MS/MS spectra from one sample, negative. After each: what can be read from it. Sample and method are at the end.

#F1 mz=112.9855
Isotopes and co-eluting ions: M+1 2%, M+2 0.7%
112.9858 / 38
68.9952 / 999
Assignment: Likely Trifluoroacetic acid, O=C(O)C(F)(F)F (C2HF3O2, [M-H]-). Likely class: Carboxylic acids and derivatives. A better scan would help confirm this. RT 3.0 min. Collision energy 40.
Ranked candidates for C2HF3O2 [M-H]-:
Trifluoroacetic acid, O=C(O)C(F)(F)F (0.76)
other (0.24)

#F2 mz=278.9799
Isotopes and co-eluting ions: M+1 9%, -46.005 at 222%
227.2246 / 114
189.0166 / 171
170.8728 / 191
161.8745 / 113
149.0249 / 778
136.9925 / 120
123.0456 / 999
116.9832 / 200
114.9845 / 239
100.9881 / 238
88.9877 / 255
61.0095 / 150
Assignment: Likely inorganic or metal-containing ion. A better scan would help confirm this. RT 3.0 min. Collision energy 40.

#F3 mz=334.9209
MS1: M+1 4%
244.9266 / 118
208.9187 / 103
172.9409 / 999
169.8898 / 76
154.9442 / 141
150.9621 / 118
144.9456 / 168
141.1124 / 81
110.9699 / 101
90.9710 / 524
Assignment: Likely inorganic or metal-containing ion. RT 3.1 min. Collision energy 40.

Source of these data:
Organism: Canis lupus familiaris
Instrument: Thermo Q Exactive Orbitrap
Material: serum
Run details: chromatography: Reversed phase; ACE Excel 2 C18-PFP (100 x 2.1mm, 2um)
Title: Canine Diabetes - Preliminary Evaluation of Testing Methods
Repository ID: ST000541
